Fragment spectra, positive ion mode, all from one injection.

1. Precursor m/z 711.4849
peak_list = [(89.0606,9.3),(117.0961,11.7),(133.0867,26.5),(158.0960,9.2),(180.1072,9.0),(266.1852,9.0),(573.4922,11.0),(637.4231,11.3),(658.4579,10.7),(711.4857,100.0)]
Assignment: Fragments with one fitting formula: 89.0606 C4H9O2+. Commonly read as 89.0606 (polyethylene glycol unit), though other structures fit. No confident formula. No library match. tR 11.3 min.

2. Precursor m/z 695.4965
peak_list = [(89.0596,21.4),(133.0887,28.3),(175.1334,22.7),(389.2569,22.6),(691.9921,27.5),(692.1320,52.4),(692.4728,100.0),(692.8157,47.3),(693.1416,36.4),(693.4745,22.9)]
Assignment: Fragments with one fitting formula: 89.0596 C4H9O2+. Commonly read as 89.0596 (polyethylene glycol unit), though other structures fit. No confident formula. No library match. tR 11.4 min.

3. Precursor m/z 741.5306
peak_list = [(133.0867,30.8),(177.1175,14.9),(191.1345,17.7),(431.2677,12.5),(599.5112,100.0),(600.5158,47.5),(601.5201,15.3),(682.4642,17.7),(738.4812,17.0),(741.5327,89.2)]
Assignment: No confident formula. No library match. tR 11.5 min.

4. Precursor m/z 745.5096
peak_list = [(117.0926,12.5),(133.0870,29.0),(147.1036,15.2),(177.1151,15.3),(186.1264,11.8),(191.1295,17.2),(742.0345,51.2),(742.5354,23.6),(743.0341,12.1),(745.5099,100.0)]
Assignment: No confident formula. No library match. tR 11.5 min.

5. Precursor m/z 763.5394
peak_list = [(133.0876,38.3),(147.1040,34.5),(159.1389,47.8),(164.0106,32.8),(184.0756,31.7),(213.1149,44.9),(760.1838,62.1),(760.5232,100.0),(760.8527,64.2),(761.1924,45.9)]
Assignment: Fragments with one fitting formula: 159.1389 C9H19O2+. No confident formula. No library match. tR 11.9 min.

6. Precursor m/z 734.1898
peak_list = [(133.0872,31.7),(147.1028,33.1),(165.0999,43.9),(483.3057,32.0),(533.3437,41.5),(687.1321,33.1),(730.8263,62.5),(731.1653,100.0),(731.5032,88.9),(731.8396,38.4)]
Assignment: Fragments with one fitting formula: 147.1028 C7H15O3+. No confident formula. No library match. tR 11.9 min.

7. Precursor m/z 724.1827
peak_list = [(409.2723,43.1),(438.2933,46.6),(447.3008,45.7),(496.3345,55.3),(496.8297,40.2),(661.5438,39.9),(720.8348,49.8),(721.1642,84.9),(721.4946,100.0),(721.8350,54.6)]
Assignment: No confident formula. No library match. tR 12.5 min.

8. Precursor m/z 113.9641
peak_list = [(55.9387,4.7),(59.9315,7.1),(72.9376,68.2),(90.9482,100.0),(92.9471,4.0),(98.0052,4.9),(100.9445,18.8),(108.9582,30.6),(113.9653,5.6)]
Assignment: Reads as inorganic or metal-containing ion. tR 13.3 min.

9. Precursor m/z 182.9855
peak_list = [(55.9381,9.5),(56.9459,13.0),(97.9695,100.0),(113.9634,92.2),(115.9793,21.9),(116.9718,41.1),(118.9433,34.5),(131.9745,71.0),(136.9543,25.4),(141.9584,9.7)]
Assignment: Reads as inorganic or metal-containing ion. tR 13.4 min.

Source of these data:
Source given for the study: food metagenome
MS platform: maXis
Material: food and beverage
Extract: ethanol
Method: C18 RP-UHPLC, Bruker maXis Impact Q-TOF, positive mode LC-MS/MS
Project: Global Foodomics dataset 3500
Tags: food
